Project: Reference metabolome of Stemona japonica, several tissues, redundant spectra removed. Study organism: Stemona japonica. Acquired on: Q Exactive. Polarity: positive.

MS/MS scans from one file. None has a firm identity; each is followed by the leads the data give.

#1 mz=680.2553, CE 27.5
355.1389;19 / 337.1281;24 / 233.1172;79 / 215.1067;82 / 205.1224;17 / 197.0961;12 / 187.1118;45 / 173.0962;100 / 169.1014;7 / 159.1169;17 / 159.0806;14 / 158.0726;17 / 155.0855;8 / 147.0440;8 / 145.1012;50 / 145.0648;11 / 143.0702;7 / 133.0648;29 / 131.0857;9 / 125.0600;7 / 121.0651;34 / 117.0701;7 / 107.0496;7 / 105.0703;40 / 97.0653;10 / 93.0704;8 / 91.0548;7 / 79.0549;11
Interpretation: Tentative formulas, best first: C32H42NO15+, score 0.79. Top candidate: [M+NH4]+ of C32H38O15. Assuming C32H42NO15+: fragments: 355.1389 C17H23O8+, 337.1281 C17H21O7+, 233.1172 C14H17O3+, 215.1067 C14H15O2+, 205.1224 C13H17O2+, 197.0961 C14H13O+, 187.1118 C13H15O+, 173.0962 C12H13O+, 169.1014 C13H13+, 159.1169 C12H15+, 159.0806 C11H11O+, 155.0855 C12H11+, 147.0440 C9H7O2+, 145.1012 C11H13+, 145.0648 C10H9O+, 143.0702 C7H11O3+, 133.0648 C9H9O+, 131.0857 C10H11+, 125.0600 C7H9O2+, 121.0651 C8H9O+, 117.0701 C9H9+, 107.0496 C7H7O+, 105.0703 C8H9+, 97.0653 C6H9O+, 93.0704 C7H9+, 91.0548 C7H7+, 79.0549 C6H7+. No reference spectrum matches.

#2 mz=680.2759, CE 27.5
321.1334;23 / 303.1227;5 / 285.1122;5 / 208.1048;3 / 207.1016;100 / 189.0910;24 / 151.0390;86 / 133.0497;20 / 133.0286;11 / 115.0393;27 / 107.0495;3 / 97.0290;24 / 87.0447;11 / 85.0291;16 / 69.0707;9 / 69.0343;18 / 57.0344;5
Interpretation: C29H46NO17+; most likely C29H42O17 as [M+NH4]+. No structure assigned. Estimated probability 0.84.
Assigned peaks: 57.0344 C3H5O+ | 69.0343 C4H5O+ | 69.0707 C5H9+ | 85.0291 C4H5O2+ | 87.0447 C4H7O2+ | 97.0290 C5H5O2+ | 115.0393 C5H7O3+ | 133.0286 C8H5O2+ | 133.0497 C5H9O4+ | 151.0390 C8H7O3+ | 189.0910 C12H13O2+ | 207.1016 C12H15O3+ | 285.1122 C17H17O4+ | 303.1227 C17H19O5+ | 321.1334 C17H21O6+

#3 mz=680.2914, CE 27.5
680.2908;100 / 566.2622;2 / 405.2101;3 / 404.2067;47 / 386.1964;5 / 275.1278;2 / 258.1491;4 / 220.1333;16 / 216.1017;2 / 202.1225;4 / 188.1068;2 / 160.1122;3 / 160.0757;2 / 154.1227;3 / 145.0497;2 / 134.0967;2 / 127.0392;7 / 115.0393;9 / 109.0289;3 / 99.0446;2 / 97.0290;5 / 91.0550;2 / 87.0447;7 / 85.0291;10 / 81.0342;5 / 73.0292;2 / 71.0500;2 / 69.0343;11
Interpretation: Ion formula probably C33H46NO14+. Estimated probability 0.63.
Assigned peaks: 69.0343 C4H5O+ | 73.0292 C3H5O2+ | 81.0342 C5H5O+ | 85.0291 C4H5O2+ | 87.0447 C4H7O2+ | 97.0290 C5H5O2+ | 99.0446 C5H7O2+ | 109.0289 C6H5O2+ | 115.0393 C5H7O3+ | 127.0392 C6H7O3+ | 134.0967 C9H12N+ | 154.1227 C9H16NO+ | 160.0757 C10H10NO+ | 160.1122 C11H14N+ | 202.1225 C13H16NO+ | 216.1017 C13H14NO2+ | 220.1333 C13H18NO2+ | 258.1491 C16H20NO2+ | 275.1278 C16H19O4+ | 386.1964 C22H28NO5+ | 404.2067 C22H30NO6+ | 680.2908 C33H46NO14+ precursor

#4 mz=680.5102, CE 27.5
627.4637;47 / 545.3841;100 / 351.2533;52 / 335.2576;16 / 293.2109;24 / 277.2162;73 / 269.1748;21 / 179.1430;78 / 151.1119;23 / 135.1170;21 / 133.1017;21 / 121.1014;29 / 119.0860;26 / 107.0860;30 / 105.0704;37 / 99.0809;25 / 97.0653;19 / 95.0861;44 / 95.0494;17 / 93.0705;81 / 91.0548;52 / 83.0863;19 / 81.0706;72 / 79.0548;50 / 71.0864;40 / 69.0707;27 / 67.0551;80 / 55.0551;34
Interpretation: Ion formula probably C39H70NO8+. Estimated probability 0.59.
Assigned peaks: 55.0551 C4H7+ | 67.0551 C5H7+ | 69.0707 C5H9+ | 71.0864 C5H11+ | 79.0548 C6H7+ | 81.0706 C6H9+ | 83.0863 C6H11+ | 91.0548 C7H7+ | 93.0705 C7H9+ | 95.0494 C6H7O+ | 95.0861 C7H11+ | 97.0653 C6H9O+ | 99.0809 C6H11O+ | 105.0704 C8H9+ | 107.0860 C8H11+ | 119.0860 C9H11+ | 121.1014 C9H13+ | 133.1017 C10H13+ | 135.1170 C10H15+ | 151.1119 C10H15O+ | 179.1430 C12H19O+ | 269.1748 C15H25O4+ | 277.2162 C18H29O2+ | 293.2109 C18H29O3+ | 335.2576 C21H35O3+ | 351.2533 C21H35O4+ | 627.4637 C39H63O6+ loss of 2 H2O + NH3

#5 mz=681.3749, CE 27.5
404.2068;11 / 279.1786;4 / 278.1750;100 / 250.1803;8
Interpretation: Tentative formulas, best first: C38H53N2O9+, score 0.17. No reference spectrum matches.

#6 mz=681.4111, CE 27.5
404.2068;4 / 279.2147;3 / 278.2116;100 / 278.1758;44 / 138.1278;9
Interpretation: Fragments with one fitting formula: 138.1278 C9H16N+. Tentative formulas, best first: C39H57N2O8+, score 0.22. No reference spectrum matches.

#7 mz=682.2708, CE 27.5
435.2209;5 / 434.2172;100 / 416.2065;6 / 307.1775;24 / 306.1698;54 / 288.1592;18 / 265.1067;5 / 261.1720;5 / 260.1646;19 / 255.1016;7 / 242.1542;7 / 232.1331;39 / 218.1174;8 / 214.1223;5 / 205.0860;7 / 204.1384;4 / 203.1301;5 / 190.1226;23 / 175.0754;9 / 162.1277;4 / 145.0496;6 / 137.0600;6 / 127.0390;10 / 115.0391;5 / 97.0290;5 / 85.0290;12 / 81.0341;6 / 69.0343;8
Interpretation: Ion formula probably C32H44NO15+. Estimated probability 0.65.
Assigned peaks: 69.0343 C4H5O+ | 81.0341 C5H5O+ | 85.0290 C4H5O2+ | 97.0290 C5H5O2+ | 115.0391 C5H7O3+ | 127.0390 C6H7O3+ | 137.0600 C8H9O2+ | 145.0496 C6H9O4+ | 162.1277 C11H16N+ | 175.0754 C11H11O2+ | 190.1226 C12H16NO+ | 204.1384 C13H18NO+ | 205.0860 C12H13O3+ | 214.1223 C14H16NO+ | 218.1174 C13H16NO2+ | 232.1331 C14H18NO2+ | 242.1542 C16H20NO+ | 255.1016 C16H15O3+ | 260.1646 C16H22NO2+ | 265.1067 C14H17O5+ | 288.1592 C17H22NO3+ | 306.1698 C17H24NO4+ | 307.1775 C17H25NO4+• | 416.2065 C23H30NO6+ | 434.2172 C23H32NO7+

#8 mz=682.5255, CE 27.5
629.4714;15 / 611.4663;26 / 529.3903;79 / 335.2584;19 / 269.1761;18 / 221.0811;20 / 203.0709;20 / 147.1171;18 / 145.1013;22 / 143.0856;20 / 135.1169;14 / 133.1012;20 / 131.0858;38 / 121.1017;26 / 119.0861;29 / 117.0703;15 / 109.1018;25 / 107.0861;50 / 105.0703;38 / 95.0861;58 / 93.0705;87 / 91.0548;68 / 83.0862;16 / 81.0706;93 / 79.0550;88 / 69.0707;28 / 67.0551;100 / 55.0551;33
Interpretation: Fragments with one fitting formula: 147.1171 C11H15+, 145.1013 C11H13+, 143.0856 C11H11+, 135.1169 C10H15+, 133.1012 C10H13+, 131.0858 C10H11+, 121.1017 C9H13+, 119.0861 C9H11+, 117.0703 C9H9+, 107.0861 C8H11+, 105.0703 C8H9+, 95.0861 C7H11+, 93.0705 C7H9+, 91.0548 C7H7+, 83.0862 C6H11+. No confident formula. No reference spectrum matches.

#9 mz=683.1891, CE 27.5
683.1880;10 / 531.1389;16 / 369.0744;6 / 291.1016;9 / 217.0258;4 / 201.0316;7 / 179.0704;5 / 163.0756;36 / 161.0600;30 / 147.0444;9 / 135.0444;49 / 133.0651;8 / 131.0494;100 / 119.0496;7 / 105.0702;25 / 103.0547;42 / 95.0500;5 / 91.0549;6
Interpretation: Fragments with one fitting formula: 105.0702 C8H9+, 103.0547 C8H7+. No confident formula. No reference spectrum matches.

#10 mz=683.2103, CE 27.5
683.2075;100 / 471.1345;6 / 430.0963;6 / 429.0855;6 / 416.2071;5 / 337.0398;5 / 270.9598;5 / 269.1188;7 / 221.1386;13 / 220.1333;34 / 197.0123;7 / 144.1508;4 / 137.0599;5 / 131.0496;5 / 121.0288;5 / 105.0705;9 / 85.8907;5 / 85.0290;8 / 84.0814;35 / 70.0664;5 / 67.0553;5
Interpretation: Fragments with one fitting formula: 137.0599 C8H9O2+, 105.0705 C8H9+, 85.0290 C4H5O2+, 84.0814 C5H10N+. No confident formula. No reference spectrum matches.

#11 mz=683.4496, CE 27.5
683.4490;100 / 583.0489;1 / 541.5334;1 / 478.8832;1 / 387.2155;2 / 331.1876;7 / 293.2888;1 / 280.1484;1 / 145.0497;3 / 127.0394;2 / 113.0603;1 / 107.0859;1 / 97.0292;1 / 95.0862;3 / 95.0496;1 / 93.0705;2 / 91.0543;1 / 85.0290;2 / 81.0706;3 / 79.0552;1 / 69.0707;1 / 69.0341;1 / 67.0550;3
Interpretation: Fragments with one fitting formula: 145.0497 C6H9O4+, 127.0394 C6H7O3+, 113.0603 C6H9O2+, 107.0859 C8H11+, 95.0496 C6H7O+, 93.0705 C7H9+, 91.0543 C7H7+, 85.0290 C4H5O2+, 69.0341 C4H5O+. No confident formula. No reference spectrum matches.

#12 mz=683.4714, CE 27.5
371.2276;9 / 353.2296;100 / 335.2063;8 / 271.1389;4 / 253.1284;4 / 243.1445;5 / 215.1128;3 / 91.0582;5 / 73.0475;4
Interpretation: Ion formula probably C36H68NaO10+. Estimated probability 0.52.
Assigned peaks: 271.1389 C10H23O8+ | 335.2063 C16H31O7+ | 353.2296 C18H34NaO5+ | 371.2276 C16H35O9+

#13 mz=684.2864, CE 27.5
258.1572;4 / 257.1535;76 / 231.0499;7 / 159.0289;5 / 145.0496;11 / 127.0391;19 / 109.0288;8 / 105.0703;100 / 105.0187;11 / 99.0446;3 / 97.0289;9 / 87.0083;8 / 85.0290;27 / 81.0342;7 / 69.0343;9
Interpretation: Ion formula probably C32H46NO15+. Estimated probability 0.60.
Assigned peaks: 69.0343 C4H5O+ | 81.0342 C5H5O+ | 85.0290 C4H5O2+ | 87.0083 C3H3O3+ | 97.0289 C5H5O2+ | 105.0187 C3H5O4+ | 105.0703 C8H9+ | 109.0288 C6H5O2+ | 127.0391 C6H7O3+ | 145.0496 C6H9O4+ | 159.0289 C6H7O5+ | 231.0499 C9H11O7+ | 257.1535 C17H21O2+

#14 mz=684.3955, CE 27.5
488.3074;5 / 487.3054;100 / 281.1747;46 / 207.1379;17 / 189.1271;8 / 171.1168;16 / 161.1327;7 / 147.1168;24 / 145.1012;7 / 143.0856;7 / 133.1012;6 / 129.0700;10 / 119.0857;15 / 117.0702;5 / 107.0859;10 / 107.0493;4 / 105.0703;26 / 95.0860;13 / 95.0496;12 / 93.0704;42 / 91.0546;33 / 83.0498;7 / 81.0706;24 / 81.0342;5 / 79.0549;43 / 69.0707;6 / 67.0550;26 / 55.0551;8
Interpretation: C35H58NO12+; most likely C35H54O12 as [M+NH4]+. No structure assigned. Estimated probability 0.76.
Assigned peaks: 55.0551 C4H7+ | 67.0550 C5H7+ | 69.0707 C5H9+ | 79.0549 C6H7+ | 81.0342 C5H5O+ | 81.0706 C6H9+ | 83.0498 C5H7O+ | 91.0546 C7H7+ | 93.0704 C7H9+ | 95.0496 C6H7O+ | 95.0860 C7H11+ | 105.0703 C8H9+ | 107.0859 C8H11+ | 117.0702 C9H9+ | 119.0857 C9H11+ | 129.0700 C10H9+ | 133.1012 C10H13+ | 143.0856 C11H11+ | 145.1012 C11H13+ | 147.1168 C11H15+ | 161.1327 C12H17+ | 171.1168 C13H15+ | 189.1271 C13H17O+ | 207.1379 C13H19O2+ | 281.1747 C16H25O4+ | 487.3054 C29H43O6+ loss of C6H15NO6

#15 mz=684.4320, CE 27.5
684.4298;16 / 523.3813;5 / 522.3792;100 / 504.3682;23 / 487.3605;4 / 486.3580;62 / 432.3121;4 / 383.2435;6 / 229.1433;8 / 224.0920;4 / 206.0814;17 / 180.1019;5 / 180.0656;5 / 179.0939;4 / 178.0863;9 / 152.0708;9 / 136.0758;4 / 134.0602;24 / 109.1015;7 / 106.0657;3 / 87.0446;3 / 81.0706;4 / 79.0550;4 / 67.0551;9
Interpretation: C36H62NO11+; most likely C36H61NO11 as [M+H]+. No structure assigned. Estimated probability 0.77.
Assigned peaks: 67.0551 C5H7+ | 81.0706 C6H9+ | 109.1015 C8H13+ | 134.0602 C8H8NO+ | 136.0758 C8H10NO+ | 152.0708 C8H10NO2+ | 178.0863 C10H12NO2+ | 180.0656 C9H10NO3+ | 180.1019 C10H14NO2+ | 206.0814 C11H12NO3+ | 224.0920 C11H14NO4+ | 229.1433 C12H21O4+ | 383.2435 C21H35O6+ | 486.3580 C30H48NO4+ loss of C6H14O7 | 504.3682 C30H50NO5+ loss of C6H12O6 | 522.3792 C30H52NO6+ loss of C6H10O5 | 684.4298 C36H62NO11+ precursor

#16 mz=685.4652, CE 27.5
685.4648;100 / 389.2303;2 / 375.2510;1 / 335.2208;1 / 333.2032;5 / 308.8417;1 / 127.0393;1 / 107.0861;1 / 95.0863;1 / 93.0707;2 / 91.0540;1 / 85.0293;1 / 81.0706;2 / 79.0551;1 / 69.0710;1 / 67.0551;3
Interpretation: Fragments with one fitting formula: 127.0393 C6H7O3+, 107.0861 C8H11+, 91.0540 C7H7+. No confident formula. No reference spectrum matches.

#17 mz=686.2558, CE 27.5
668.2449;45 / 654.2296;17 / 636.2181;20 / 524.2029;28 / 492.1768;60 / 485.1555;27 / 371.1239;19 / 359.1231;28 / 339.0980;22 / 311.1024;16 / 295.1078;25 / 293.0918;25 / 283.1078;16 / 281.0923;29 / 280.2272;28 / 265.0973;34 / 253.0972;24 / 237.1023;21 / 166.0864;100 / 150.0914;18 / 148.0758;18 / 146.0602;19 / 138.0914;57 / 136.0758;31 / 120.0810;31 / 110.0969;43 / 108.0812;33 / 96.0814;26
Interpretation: Precursor loses H2O to 668.2449, CH4O to 654.2296, C6H10O5 to 524.2029. Tentative formulas, best first: C33H40N3O13+, score 0.52. Top candidate: [M+H]+ of C33H39N3O13. Assuming C33H40N3O13+: peaks explained: 668.2449 C33H38N3O12+, 654.2296 C32H36N3O12+, 636.2181 C32H34N3O11+, 524.2029 C27H30N3O8+, 492.1768 C26H26N3O7+, 485.1555 C24H25N2O9+, 371.1239 C19H19N2O6+, 359.1231 C18H19N2O6+, 339.0980 C18H15N2O5+, 311.1024 C17H15N2O4+, 295.1078 C17H15N2O3+, 293.0918 C17H13N2O3+, 283.1078 C16H15N2O3+, 281.0923 C16H13N2O3+, 280.2272 C17H30NO2+, 265.0973 C16H13N2O2+, 253.0972 C15H13N2O2+, 237.1023 C15H13N2O+, 166.0864 C9H12NO2+, 150.0914 C9H12NO+, 148.0758 C9H10NO+, 146.0602 C9H8NO+, 138.0914 C8H12NO+, 136.0758 C8H10NO+, 120.0810 C8H10N+, 110.0969 C7H12N+, 108.0812 C7H10N+, 96.0814 C6H10N+. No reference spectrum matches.

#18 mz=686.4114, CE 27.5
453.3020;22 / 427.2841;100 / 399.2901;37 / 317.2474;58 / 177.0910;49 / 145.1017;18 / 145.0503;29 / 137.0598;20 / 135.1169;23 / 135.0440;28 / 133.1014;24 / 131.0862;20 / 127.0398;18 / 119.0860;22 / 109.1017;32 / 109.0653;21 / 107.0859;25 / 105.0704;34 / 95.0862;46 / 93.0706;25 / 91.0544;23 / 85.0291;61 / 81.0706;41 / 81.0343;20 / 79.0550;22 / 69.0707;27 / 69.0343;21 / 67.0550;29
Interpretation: Fragments with one fitting formula: 145.1017 C11H13+, 135.1169 C10H15+, 133.1014 C10H13+, 131.0862 C10H11+, 119.0860 C9H11+, 109.1017 C8H13+, 109.0653 C7H9O+, 107.0859 C8H11+, 105.0704 C8H9+, 95.0862 C7H11+, 91.0544 C7H7+. No confident formula. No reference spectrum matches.

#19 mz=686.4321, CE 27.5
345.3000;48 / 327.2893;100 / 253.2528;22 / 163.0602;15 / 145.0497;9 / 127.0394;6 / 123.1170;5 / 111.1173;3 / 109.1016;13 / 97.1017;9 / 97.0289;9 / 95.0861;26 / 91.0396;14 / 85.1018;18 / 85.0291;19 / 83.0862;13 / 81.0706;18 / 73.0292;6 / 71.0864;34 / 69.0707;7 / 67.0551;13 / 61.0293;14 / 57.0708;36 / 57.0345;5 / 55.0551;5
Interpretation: Ion formula probably C32H64NO14+.
Assigned peaks: 55.0551 C4H7+ | 57.0345 C3H5O+ | 57.0708 C4H9+ | 61.0293 C2H5O2+ | 67.0551 C5H7+ | 69.0707 C5H9+ | 71.0864 C5H11+ | 73.0292 C3H5O2+ | 81.0706 C6H9+ | 83.0862 C6H11+ | 85.0291 C4H5O2+ | 85.1018 C6H13+ | 91.0396 C3H7O3+ | 95.0861 C7H11+ | 97.0289 C5H5O2+ | 97.1017 C7H13+ | 109.1016 C8H13+ | 123.1170 C9H15+ | 127.0394 C6H7O3+ | 145.0497 C6H9O4+ | 163.0602 C6H11O5+ | 253.2528 C17H33O+ | 327.2893 C20H39O3+ | 345.3000 C20H41O4+
